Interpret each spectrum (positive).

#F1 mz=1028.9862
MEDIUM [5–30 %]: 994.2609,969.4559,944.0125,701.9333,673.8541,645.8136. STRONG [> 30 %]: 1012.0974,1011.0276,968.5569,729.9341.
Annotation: Best ion formula, uncertain: C67H130NO5+. A better scan would help confirm this. RT = 75.3 min

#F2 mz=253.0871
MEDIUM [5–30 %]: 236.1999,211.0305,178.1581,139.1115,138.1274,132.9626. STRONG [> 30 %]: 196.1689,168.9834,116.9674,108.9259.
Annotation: By mass alone: 139.1115 C9H15O+. RT = 75.3 min

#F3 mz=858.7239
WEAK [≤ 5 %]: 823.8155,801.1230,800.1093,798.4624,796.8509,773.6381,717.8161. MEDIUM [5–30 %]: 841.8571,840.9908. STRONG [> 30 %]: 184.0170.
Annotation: Best ion formula, uncertain: C50H101NO7P+. A better scan would help confirm this. RT = 75.3 min

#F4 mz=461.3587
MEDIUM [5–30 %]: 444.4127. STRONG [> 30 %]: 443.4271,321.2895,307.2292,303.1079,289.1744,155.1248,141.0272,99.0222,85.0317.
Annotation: The ion is C29H49O4+. A better scan would help confirm this. Much of the strong signal is not assigned to this ion. RT = 75.3 min

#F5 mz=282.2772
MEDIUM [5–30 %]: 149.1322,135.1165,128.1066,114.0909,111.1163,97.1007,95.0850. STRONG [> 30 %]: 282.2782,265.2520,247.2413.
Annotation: A weak lead: FA 18:1 amide, C18H35NO, [M+H]+. (p = 0.61). RT = 75.3 min.
Peaks:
  95.0850: C7H11+
  97.1007: C7H13+
  111.1163: C8H15+
  114.0909: C6H12NO+
  128.1066: C7H14NO+
  135.1165: C10H15+
  149.1322: C11H17+
  247.2413: C18H31+
  265.2520: C18H33O+
  282.2782: C18H36NO+ precursor

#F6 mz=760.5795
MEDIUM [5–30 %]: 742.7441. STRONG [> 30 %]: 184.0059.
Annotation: Best ion formula, uncertain: C42H83NO8P+. A better scan would help confirm this. (p = 0.86). RT = 75.6 min

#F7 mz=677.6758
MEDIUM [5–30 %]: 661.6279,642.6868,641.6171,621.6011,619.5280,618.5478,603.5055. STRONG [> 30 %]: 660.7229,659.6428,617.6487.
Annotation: Likely inorganic or metal-containing ion. (p = 0.65). RT = 75.6 min

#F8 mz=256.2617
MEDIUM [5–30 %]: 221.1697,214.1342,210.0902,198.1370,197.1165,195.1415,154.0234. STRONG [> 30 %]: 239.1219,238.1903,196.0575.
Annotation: Best ion formula, uncertain: C16H34NO+. Much of the strong signal is not assigned to this ion. RT = 75.7 min

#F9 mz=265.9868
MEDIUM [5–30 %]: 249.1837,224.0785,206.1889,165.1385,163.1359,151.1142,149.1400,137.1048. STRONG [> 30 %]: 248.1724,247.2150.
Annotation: Likely inorganic or metal-containing ion. A better scan would help confirm this. (p = 0.78). RT = 75.7 min

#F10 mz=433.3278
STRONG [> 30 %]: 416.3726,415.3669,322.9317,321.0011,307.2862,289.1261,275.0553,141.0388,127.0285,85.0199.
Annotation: Best ion formula, uncertain: C27H45O4+. A better scan would help confirm this. Much of the strong signal is not assigned to this ion. RT = 75.8 min

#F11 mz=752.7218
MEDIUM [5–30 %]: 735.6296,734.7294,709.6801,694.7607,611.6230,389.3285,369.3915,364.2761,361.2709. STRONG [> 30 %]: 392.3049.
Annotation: Best ion formula, uncertain: C51H94NO2+. RT = 75.8 min

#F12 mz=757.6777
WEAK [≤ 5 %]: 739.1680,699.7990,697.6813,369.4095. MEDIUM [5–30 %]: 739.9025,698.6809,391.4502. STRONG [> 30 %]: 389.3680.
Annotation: Best ion formula, uncertain: C51H90NaO2+. A better scan would help confirm this. Much of the strong signal is not assigned to this ion. RT = 75.8 min

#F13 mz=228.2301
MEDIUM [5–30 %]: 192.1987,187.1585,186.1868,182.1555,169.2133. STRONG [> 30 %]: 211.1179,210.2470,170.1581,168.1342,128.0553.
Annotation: Best ion formula, uncertain: C14H30NO+. A better scan would help confirm this. Much of the strong signal is not assigned to this ion. RT = 76.0 min

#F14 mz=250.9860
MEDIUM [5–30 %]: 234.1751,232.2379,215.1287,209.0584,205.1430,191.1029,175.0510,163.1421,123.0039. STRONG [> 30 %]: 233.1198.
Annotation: Likely inorganic or metal-containing ion. A better scan would help confirm this. (p = 0.78). RT = 76.1 min

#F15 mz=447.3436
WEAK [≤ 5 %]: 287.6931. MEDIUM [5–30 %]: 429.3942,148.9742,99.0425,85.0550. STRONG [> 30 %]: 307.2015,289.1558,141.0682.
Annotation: Best ion formula, uncertain: C28H47O4+. A better scan would help confirm this. Much of the strong signal is not assigned to this ion. RT = 76.2 min

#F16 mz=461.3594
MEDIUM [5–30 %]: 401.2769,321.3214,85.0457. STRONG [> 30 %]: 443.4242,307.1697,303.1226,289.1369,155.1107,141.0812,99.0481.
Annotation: Best ion formula, uncertain: C29H49O4+. A better scan would help confirm this. Much of the strong signal is not assigned to this ion. RT = 76.4 min

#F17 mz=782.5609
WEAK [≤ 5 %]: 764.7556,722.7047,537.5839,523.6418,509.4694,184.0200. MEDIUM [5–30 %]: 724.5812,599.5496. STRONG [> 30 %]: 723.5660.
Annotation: [M+Na]+ of PC 34:1, C42H82NO8P. A better scan would help confirm this. (p = 0.90). RT = 76.5 min.
Peaks:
  509.4694: C34H62NaO+
  599.5496: C37H76O3P+
  723.5660: C41H81NaO6P+

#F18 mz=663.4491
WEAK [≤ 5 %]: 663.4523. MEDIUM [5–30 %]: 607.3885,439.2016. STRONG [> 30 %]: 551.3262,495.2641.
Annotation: [M+H]+ of C42H63O4P; best candidate, uncertain: Tris(2,4-di-tert-butylphenyl)phosphate, CC(C)(C)c1ccc(OP(=O)(Oc2ccc(C(C)(C)C)cc2C(C)(C)C)Oc2ccc(C(C)(C)C)cc2C(C)(C)C)c(C(C)(C)C)c1. Class: Organic phosphoric acids and derivatives. (p = 0.54). RT = 76.5 min.
Peaks:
  439.2016: C26H32O4P+
  495.2641: C30H40O4P+
  551.3262: C34H48O4P+
  607.3885: C38H56O4P+
  663.4523: C42H64O4P+ precursor
Candidates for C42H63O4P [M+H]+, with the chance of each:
  Tris(2,4-di-tert-butylphenyl)phosphate, CC(C)(C)c1ccc(OP(=O)(Oc2ccc(C(C)(C)C)cc2C(C)(C)C)Oc2ccc(C(C)(C)C)cc2C(C)(C)C)c(C(C)(C)C)c1: 0.54
  tris(3,5-ditert-butylphenyl) phosphate, CC(C)(C)c1cc(OP(=O)(Oc2cc(C(C)(C)C)cc(C(C)(C)C)c2)Oc2cc(C(C)(C)C)cc(C(C)(C)C)c2)cc(C(C)(C)C)c1: 0.04
  none of these: 0.42

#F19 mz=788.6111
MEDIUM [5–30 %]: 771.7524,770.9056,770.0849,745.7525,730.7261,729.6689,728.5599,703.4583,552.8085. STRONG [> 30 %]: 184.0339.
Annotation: Best ion formula, uncertain: C44H87NO8P+. RT = 76.6 min

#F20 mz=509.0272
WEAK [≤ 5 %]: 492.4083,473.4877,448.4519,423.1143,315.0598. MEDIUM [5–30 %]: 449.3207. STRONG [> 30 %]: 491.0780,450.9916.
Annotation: Likely inorganic or metal-containing ion. A better scan would help confirm this. (p = 0.78). RT = 76.6 min

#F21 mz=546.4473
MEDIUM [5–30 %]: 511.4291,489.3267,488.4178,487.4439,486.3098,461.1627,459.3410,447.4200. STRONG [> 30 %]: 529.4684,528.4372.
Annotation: Best ion formula, uncertain: C34H60NO4+. A better scan would help confirm this. RT = 76.6 min

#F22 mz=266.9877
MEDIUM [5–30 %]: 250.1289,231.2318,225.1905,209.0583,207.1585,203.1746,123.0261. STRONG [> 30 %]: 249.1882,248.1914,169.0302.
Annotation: Likely inorganic or metal-containing ion. A better scan would help confirm this. (p = 0.78). RT = 76.7 min

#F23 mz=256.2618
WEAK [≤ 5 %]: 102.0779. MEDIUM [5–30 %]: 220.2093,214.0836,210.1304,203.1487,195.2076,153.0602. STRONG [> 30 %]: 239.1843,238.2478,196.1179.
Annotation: Best ion formula, uncertain: C16H34NO+. RT = 76.7 min

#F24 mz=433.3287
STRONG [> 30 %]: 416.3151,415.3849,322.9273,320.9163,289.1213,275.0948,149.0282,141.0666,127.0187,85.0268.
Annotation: Best ion formula, uncertain: C27H45O4+. A better scan would help confirm this. Much of the strong signal is not assigned to this ion. RT = 76.8 min

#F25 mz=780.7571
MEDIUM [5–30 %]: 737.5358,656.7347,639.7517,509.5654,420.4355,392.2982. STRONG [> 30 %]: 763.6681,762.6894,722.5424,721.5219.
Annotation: Best ion formula, uncertain: C53H98NO2+. A better scan would help confirm this. Much of the strong signal is not assigned to this ion. RT = 76.9 min

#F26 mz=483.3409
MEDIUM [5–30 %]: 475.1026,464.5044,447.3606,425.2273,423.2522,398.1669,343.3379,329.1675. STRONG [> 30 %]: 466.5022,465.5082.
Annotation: Best ion formula, uncertain: C29H48NaO4+. This ion alone may not settle the call. RT = 76.9 min

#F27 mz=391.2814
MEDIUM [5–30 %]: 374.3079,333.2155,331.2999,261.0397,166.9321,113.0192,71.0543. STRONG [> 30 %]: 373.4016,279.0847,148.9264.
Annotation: Best ion formula, uncertain: C24H39O4+. A better scan would help confirm this. Much of the strong signal is not assigned to this ion. RT = 77.0 min

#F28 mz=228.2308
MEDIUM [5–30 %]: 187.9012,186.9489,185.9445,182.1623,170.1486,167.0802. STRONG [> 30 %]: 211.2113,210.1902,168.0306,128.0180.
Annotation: Best ion formula, uncertain: C14H30NO+. A better scan would help confirm this. Much of the strong signal is not assigned to this ion. RT = 77.0 min

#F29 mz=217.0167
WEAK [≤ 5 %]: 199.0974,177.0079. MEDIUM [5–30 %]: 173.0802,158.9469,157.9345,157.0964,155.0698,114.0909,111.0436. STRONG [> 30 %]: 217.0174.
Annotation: By mass alone: 111.0436 C6H7O2+. RT = 77.0 min

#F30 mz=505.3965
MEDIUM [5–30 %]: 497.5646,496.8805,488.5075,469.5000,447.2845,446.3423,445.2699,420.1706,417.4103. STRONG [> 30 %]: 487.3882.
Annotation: Best ion formula, uncertain: C30H53N2O4+. RT = 77.1 min

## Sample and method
Sample origin: Homo sapiens
MS platform: LTQ Orbitrap Velos
Preparation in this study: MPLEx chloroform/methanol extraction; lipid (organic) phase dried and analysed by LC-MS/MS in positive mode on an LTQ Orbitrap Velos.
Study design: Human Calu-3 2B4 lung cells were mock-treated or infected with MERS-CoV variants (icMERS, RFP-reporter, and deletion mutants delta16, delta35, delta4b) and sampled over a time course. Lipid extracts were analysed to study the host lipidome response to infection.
Method: lipidomics, positive mode
Treatment: MERS-CoV expressing RFP infection
Material: Calu-3 2B4 cells
Time: 7 hours
Dataset: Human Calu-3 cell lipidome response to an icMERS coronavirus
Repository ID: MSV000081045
